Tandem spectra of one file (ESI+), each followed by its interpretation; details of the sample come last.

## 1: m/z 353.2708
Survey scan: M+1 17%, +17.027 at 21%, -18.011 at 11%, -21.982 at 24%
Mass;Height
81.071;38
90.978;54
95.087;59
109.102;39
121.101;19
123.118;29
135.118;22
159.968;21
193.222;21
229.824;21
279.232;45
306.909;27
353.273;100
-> A weak lead: MG 18:3, C21H36O4, [M+H]+. This scan alone may not settle the call. RT = 21.2 min CE 25.
Peak formulas, by exact mass: m/z 353.273 C21H37O4+ (precursor); m/z 135.118 C10H15+; m/z 123.118 C9H15+; m/z 121.101 C9H13+; m/z 109.102 C8H13+; m/z 95.087 C7H11+; m/z 81.071 C6H9+

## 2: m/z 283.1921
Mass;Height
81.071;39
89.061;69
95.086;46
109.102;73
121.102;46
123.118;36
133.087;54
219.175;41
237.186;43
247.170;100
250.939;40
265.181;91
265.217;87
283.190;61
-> Mass differences fit CH2O2 + H2O to 219.175. Fragments with one fitting formula: 133.087 C6H13O3+, 123.118 C9H15+, 121.102 C9H13+, 109.102 C8H13+, 95.086 C7H11+, 89.061 C4H9O2+, 81.071 C6H9+. The spectrum may be mixed. RT = 21.2 min CE 25.

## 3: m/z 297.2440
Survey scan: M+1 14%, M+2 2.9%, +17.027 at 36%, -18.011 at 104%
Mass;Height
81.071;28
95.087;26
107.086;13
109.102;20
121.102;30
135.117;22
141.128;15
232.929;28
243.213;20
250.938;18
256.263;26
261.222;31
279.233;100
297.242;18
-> Ion formula C18H33O3+; adduct and structure open. RT = 21.2 min CE 25.

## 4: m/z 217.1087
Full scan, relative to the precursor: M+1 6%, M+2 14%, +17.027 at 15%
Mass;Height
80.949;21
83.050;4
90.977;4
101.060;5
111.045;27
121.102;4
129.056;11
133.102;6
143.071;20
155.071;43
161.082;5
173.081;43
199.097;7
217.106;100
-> Fragments with one fitting formula: 161.082 C7H13O4+, 129.056 C6H9O3+, 121.102 C9H13+, 111.045 C6H7O2+, 101.060 C5H9O2+, 83.050 C5H7O+. RT = 21.3 min CE 25.

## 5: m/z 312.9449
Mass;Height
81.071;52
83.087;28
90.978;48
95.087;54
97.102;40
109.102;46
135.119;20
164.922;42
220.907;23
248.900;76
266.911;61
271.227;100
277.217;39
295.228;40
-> Fragments with one fitting formula: 109.102 C8H13+, 97.102 C7H13+, 95.087 C7H11+, 83.087 C6H11+, 81.071 C6H9+. The spectrum may be mixed. RT = 21.3 min CE 25.

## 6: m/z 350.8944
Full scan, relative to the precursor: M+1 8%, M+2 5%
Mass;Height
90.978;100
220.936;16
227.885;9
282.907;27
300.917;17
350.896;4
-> Likely inorganic or metal-containing ion. RT = 21.4 min CE 25.

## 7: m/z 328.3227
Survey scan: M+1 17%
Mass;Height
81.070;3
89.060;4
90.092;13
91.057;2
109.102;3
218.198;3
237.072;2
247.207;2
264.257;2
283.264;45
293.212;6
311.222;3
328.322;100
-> Ion formula C20H42NO2+; adduct and structure open. RT = 21.4 min CE 25.

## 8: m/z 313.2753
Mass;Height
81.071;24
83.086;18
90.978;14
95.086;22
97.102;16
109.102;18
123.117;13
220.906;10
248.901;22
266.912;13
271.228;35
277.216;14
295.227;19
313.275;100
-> Ion formula C19H37O3+; adduct and structure open. May be an in-source fragment. The spectrum may be mixed. RT = 21.4 min CE 25.
Peak formulas, by exact mass: m/z 313.275 C19H37O3+ (precursor); m/z 123.117 C9H15+; m/z 109.102 C8H13+; m/z 97.102 C7H13+; m/z 95.086 C7H11+; m/z 83.086 C6H11+; m/z 81.071 C6H9+

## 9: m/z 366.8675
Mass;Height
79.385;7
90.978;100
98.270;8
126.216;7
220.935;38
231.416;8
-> Likely inorganic or metal-containing ion. This scan alone may not settle the call. RT = 21.5 min CE 25.

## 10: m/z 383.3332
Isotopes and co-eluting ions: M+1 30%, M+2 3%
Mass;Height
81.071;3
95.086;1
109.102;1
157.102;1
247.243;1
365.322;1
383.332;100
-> Tentatively 3,5-cholestadien-7-one, CC(C)CCCC(C)C1CCC2C3C(=O)C=C4C=CCCC4(C)C3CCC12C (C27H42O, [M+H]+). Likely class: Steroids and steroid derivatives. RT = 21.5 min CE 25.
Chance of each structure: 3,5-cholestadien-7-one, CC(C)CCCC(C)C1CCC2C3C(=O)C=C4C=CCCC4(C)C3CCC12C as [M+H]+ (51%); CC(C)CCCC(C)C1CCC2C3=CC=C4CC(=O)CCC4(C)C3CCC21C as [M+H]+ (13%); 7-Oxocholesterol, CC(C)CCCC(C)C1CCC2C3C(=O)C=C4CC(O)CCC4(C)C3CCC12C as [M+H-H2O]+ (4%); CC(C)CCCC(C)C1CCC2C3C(C=O)=C4C=CCCC4(C)C3CCC12C as [M+H]+ (4%); something else (28%)
Peak formulas, by exact mass: m/z 383.332 C27H43O+ (precursor); m/z 247.243 C18H31+; m/z 157.102 C12H13+; m/z 109.102 C8H13+; m/z 95.086 C7H11+; m/z 81.071 C6H9+

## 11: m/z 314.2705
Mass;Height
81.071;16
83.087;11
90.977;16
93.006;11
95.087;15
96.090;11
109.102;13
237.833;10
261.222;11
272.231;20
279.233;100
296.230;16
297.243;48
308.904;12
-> Fragments with one fitting formula: 109.102 C8H13+, 95.087 C7H11+, 83.087 C6H11+, 81.071 C6H9+. The spectrum may be mixed. RT = 21.6 min CE 25.

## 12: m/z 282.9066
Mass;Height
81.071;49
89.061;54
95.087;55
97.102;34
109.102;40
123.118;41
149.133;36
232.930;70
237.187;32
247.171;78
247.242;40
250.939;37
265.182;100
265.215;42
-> Fragments with one fitting formula: 81.071 C6H9+. The spectrum may be mixed. RT = 21.6 min CE 25.

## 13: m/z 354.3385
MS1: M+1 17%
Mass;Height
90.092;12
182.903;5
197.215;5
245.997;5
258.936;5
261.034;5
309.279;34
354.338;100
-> Ion formula C22H44NO2+; adduct and structure open. This scan alone may not settle the call. RT = 21.6 min CE 25.

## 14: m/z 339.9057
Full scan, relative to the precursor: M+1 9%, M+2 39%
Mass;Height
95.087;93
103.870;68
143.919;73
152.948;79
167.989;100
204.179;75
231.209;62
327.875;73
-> Likely inorganic or metal-containing ion. RT = 21.7 min CE 25.

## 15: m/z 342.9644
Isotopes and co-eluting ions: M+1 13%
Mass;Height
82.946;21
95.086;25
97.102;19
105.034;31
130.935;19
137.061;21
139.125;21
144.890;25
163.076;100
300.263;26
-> Fragments with one fitting formula: 137.061 C8H9O2+, 97.102 C7H13+, 95.086 C7H11+. RT = 21.8 min CE 25.

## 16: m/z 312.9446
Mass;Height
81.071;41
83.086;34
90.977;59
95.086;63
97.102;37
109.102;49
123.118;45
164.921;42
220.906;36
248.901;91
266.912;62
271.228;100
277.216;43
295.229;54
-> Fragments with one fitting formula: 109.102 C8H13+, 97.102 C7H13+, 95.086 C7H11+, 83.086 C6H11+, 81.071 C6H9+. The spectrum may be mixed. RT = 21.8 min CE 25.

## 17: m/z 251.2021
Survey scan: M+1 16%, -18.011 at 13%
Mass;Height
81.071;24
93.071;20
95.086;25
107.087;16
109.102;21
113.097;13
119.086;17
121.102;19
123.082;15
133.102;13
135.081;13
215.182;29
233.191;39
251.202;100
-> Ion formula C16H27O2+; adduct and structure open. RT = 21.8 min CE 25.
Peak formulas, by exact mass: m/z 251.202 C16H27O2+ (precursor); m/z 215.182 C16H23+; m/z 135.081 C9H11O+; m/z 133.102 C10H13+; m/z 123.082 C8H11O+; m/z 121.102 C9H13+; m/z 119.086 C9H11+; m/z 113.097 C7H13O+; m/z 109.102 C8H13+; m/z 107.087 C8H11+; m/z 95.086 C7H11+; m/z 93.071 C7H9+; m/z 81.071 C6H9+

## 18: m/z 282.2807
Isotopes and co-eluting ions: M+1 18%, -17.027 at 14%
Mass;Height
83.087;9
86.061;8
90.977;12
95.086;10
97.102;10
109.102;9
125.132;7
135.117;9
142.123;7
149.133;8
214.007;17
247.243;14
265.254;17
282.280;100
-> Ion formula C18H36NO+; adduct and structure open. Likely class: Fatty Acyls. RT = 21.8 min CE 25.
Peak formulas, by exact mass: m/z 282.280 C18H36NO+ (precursor); m/z 265.254 C18H33O+; m/z 247.243 C18H31+; m/z 149.133 C11H17+; m/z 142.123 C8H16NO+; m/z 135.117 C10H15+; m/z 109.102 C8H13+; m/z 97.102 C7H13+; m/z 95.086 C7H11+; m/z 86.061 C4H8NO+; m/z 83.087 C6H11+

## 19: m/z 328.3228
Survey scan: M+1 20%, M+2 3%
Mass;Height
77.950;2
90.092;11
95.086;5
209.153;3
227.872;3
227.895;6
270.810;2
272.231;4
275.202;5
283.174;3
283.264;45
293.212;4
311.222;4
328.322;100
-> Tentative composition C20H42NO2+. The call may need more than this one scan. RT = 21.9 min CE 25.

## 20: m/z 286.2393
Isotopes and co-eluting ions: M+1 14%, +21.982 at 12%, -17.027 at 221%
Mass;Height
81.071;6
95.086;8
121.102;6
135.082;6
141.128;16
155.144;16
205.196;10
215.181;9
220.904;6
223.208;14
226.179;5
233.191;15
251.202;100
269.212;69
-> Likely formula C16H28O3 ([M+NH4]+, ion C16H32NO3+). RT = 21.9 min CE 25.
Peak formulas, by exact mass: m/z 269.212 C16H29O3+; m/z 233.191 C16H25O+; m/z 223.208 C15H27O+; m/z 215.181 C16H23+; m/z 205.196 C15H25+; m/z 155.144 C10H19O+; m/z 141.128 C9H17O+; m/z 135.082 C9H11O+; m/z 121.102 C9H13+; m/z 95.086 C7H11+; m/z 81.071 C6H9+

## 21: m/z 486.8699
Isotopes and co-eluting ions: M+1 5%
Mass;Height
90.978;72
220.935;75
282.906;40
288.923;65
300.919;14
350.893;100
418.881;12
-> Likely inorganic or metal-containing ion. RT = 22.0 min CE 25.

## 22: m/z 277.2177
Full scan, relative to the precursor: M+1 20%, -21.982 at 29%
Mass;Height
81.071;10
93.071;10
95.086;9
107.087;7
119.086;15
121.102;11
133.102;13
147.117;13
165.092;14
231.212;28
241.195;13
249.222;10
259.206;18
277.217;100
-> Mass differences fit CO to 249.222, CH2O2 to 231.212. Fragments with one fitting formula: 121.102 C9H13+, 119.086 C9H11+, 107.087 C8H11+, 95.086 C7H11+, 93.071 C7H9+, 81.071 C6H9+. RT = 22.1 min CE 25.

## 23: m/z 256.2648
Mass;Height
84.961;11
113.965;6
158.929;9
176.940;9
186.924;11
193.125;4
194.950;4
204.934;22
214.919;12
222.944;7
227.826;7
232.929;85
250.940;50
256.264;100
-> Likely inorganic or metal-containing ion. The spectrum may be mixed. RT = 22.1 min CE 25.

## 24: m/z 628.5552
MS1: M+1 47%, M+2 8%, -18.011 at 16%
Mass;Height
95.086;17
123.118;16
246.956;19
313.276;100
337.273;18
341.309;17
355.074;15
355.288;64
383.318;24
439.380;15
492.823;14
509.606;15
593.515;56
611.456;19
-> Tentative composition C37H74NO6+. RT = 22.1 min CE 25.

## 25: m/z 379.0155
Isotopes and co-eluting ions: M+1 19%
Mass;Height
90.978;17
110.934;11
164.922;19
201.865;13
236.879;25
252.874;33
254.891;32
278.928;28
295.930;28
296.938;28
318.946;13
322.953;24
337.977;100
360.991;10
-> Likely inorganic or metal-containing ion. RT = 22.2 min CE 25.

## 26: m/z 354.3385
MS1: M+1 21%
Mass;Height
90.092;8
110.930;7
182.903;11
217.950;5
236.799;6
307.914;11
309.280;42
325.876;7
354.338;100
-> Ion formula C22H44NO2+; adduct and structure open. This scan alone may not settle the call. RT = 22.3 min CE 25.

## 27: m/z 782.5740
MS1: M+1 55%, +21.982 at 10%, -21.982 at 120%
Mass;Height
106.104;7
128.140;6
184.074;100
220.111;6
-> Tentative composition C42H82NNaO8P+. Another ion of the same compound would help confirm this. RT = 22.4 min CE 25.

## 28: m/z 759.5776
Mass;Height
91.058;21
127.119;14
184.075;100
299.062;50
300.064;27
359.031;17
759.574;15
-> Tentative composition C42H81NO8P+. The selected precursor is its M+1 isotope peak. RT = 22.4 min CE 25.

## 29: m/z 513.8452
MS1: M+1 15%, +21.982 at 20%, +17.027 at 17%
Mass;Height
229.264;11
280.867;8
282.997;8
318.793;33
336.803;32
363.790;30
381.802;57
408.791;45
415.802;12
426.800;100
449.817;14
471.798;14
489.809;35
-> Likely inorganic or metal-containing ion. RT = 22.5 min CE 25.

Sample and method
Sample origin: Mus musculus
Instrument: Thermo Q Exactive Plus Orbitrap
Study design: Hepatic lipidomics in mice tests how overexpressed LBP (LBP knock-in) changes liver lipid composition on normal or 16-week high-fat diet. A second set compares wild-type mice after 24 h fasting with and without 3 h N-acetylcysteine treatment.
Run details: method: positive mode, reversed phase C18; genotype: wild type; treatment: normal diet; material: liver; time: 16 weeks
Title: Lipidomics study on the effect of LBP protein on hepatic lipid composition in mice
